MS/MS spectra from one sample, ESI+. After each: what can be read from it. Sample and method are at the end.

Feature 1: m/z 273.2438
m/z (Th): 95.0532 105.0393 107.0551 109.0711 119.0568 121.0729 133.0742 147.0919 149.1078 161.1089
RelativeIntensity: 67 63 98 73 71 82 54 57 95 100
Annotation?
No confident formula. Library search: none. Observed at 7.4 min.

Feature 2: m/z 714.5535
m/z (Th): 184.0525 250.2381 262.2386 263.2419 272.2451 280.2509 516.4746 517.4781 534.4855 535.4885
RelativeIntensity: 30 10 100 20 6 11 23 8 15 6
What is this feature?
Probably HexCer 34:2;O3, C40H75NO9, as [M+H]+. Estimated probability 0.76. Observed at 9.0 min.

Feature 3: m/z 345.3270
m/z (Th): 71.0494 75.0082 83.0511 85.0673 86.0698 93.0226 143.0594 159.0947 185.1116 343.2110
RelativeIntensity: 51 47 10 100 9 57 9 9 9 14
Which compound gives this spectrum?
Fragments with one fitting formula: 75.0082 C2H3O3+, 71.0494 C4H7O+. No confident formula. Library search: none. Observed at 7.4 min.

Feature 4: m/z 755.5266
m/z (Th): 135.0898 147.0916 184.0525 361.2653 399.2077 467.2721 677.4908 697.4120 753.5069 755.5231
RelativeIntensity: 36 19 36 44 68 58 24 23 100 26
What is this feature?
No confident formula. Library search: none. Observed at 7.8 min.

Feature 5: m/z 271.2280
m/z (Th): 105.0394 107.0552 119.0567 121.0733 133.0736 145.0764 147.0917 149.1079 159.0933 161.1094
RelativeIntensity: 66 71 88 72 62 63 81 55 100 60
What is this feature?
No confident formula. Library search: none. Observed at 7.6 min.

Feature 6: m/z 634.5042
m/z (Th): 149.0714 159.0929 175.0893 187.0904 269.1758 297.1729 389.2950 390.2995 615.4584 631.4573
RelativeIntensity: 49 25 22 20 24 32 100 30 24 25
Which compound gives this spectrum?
No confident formula. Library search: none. Observed at 9.3 min.

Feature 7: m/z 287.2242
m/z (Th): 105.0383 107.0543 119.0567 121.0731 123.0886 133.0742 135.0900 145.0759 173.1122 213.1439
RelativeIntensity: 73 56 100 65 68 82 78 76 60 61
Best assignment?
Fragments with one fitting formula: 145.0759 C9H9N2+. No confident formula. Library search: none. Observed at 8.4 min.

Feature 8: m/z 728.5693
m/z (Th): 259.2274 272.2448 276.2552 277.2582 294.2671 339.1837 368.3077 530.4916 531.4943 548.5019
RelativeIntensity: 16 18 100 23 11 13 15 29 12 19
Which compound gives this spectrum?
Tentative composition C41H78NO9+. This scan alone may not settle the call. Observed at 9.2 min.

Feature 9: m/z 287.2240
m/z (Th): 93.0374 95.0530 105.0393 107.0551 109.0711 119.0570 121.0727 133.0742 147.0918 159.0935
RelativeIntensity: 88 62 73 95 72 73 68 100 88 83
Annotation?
No confident formula. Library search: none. Observed at 7.5 min.

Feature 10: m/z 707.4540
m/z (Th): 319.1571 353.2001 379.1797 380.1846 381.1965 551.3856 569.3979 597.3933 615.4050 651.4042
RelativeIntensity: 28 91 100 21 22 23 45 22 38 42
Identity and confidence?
No confident formula. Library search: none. Observed at 7.9 min.

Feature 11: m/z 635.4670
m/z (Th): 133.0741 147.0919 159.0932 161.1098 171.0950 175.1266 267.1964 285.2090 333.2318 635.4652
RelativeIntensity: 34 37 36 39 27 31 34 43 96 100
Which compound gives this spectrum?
No confident formula. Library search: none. Observed at 8.2 min.

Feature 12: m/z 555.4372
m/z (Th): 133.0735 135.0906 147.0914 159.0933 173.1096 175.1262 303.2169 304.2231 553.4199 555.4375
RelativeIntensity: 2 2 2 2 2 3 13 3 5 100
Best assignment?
No confident formula. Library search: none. Observed at 9.4 min.

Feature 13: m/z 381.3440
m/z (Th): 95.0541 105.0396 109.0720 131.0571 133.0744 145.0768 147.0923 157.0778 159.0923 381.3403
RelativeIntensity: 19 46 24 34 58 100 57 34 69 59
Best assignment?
No confident formula. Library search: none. Observed at 8.4 min.

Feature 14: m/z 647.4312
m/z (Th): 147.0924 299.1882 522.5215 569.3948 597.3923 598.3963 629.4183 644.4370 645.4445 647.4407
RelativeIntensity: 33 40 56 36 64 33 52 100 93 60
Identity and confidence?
Neutral losses: H2O to 629.4183. No confident formula. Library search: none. Observed at 7.7 min.

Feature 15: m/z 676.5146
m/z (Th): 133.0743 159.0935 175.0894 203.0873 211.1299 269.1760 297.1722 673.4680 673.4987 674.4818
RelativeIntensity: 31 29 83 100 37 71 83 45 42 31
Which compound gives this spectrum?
No confident formula. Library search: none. Observed at 9.5 min.

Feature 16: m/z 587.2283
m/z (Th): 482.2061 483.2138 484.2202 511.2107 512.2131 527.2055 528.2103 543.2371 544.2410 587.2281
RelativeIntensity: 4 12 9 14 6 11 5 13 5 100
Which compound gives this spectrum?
Neutral losses: CO2 to 543.2371, C2H4O2 to 527.2055. Ranked ion formulas (unconfirmed): C26H39N2O11S+ (score 0.12, explains 82%). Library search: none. Observed at 7.7 min.

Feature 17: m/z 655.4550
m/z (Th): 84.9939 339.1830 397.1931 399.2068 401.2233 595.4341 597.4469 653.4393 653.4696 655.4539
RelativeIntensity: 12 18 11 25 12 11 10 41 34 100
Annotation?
Neutral losses: C2H4O2 to 595.4341. No confident formula. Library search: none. Observed at 9.8 min.

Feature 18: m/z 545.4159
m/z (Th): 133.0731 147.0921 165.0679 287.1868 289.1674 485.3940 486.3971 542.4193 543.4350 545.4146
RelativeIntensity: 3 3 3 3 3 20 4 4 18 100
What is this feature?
Neutral losses: C2H4O2 to 485.3940. No confident formula. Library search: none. Observed at 9.7 min.

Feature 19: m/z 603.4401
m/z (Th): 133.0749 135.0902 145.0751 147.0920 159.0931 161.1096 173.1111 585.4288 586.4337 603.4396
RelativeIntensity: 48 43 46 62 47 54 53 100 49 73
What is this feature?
Neutral losses: H2O to 585.4288. No confident formula. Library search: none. Observed at 7.9 min.

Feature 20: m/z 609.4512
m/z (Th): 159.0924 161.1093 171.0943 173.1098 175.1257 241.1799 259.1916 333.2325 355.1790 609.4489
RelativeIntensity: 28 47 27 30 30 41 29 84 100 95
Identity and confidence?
No confident formula. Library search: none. Observed at 8.7 min.

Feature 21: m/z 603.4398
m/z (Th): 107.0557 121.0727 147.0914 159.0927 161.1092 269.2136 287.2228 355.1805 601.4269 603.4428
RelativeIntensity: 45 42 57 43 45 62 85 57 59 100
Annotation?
No confident formula. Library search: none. Observed at 8.8 min.

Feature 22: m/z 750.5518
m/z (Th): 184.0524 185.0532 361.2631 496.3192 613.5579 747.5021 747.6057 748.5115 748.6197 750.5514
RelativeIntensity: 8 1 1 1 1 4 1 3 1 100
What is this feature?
Tentative composition C41H77NNaO9+. This ion alone may not settle the call. Observed at 9.3 min.

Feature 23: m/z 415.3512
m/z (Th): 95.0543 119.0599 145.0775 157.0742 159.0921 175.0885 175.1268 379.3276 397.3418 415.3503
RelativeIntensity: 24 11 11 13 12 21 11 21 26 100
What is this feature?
Fragments with one fitting formula: 119.0599 C7H7N2+. No confident formula. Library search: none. Observed at 8.6 min.

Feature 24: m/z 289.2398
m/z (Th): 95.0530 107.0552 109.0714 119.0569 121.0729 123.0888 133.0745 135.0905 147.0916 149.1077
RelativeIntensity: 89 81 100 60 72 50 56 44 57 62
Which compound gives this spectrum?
Fragments with one fitting formula: 149.1077 C9H13N2+. No confident formula. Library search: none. Observed at 7.7 min.

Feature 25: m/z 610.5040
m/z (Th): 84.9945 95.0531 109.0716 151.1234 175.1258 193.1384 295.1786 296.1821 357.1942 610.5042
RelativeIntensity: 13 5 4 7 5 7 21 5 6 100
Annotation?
Fragments with one fitting formula: 151.1234 C9H15N2+. No confident formula. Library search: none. Observed at 8.9 min.

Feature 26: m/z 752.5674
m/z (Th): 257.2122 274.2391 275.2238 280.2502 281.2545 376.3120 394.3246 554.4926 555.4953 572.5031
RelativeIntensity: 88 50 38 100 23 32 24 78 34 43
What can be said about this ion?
Neutral losses: C6H12O6 to 572.5031. No confident formula. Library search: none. Observed at 9.3 min.

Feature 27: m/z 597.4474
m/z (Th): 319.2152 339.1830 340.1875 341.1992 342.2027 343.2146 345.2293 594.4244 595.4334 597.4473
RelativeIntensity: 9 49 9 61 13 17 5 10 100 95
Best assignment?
Ranked ion formulas (unconfirmed): C33H61N2O7+ (score 0.55, explains 47%). If right, neutral C33H60N2O7, [M+H]+. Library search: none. Observed at 9.6 min.

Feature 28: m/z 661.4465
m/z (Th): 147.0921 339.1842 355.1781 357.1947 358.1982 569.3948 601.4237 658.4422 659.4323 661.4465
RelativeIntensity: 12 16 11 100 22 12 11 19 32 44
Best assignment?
Neutral losses: C2H4O2 to 601.4237. No confident formula. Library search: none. Observed at 8.4 min.

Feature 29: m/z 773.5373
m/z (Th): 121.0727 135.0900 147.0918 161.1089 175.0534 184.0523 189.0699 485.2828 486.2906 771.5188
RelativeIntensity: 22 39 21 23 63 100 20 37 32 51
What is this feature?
No confident formula. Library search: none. Observed at 7.5 min.

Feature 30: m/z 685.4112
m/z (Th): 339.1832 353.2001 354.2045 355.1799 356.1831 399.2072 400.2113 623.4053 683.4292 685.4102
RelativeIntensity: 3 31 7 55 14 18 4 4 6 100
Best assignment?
Tentative composition C41H58NaO7+. This ion alone may not settle the call. Observed at 7.6 min.

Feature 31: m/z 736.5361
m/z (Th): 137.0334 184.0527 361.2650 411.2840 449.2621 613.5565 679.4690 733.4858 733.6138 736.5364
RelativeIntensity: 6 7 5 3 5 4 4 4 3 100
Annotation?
Tentative composition C40H75NNaO9+. This ion alone may not settle the call. Observed at 9.0 min.

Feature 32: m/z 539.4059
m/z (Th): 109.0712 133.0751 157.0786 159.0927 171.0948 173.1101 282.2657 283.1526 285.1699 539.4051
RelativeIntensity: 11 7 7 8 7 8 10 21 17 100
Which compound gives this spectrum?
No confident formula. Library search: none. Observed at 9.7 min.

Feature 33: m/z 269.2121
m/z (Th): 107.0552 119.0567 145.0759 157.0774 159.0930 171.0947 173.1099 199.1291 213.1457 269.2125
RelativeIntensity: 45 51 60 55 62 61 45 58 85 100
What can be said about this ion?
No confident formula. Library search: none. Observed at 7.5 min.

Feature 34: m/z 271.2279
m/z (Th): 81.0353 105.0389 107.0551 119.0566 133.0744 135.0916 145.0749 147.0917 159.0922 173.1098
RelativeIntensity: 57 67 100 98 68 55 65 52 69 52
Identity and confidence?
No confident formula. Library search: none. Observed at 8.3 min.

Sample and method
Source: Sarcophyton glaucum
Instrument: maXis
Genotype: clade F
Extract: dichloromethane-methanol (1:1)
Method: C18 reverse phase, ESI positive, maXis
Latitude and longitude as deposited: 7.27 N, 134.53 E
Material: soft coral tissue, dried
Project: Sarcophyton coral samples from Palau
Accession: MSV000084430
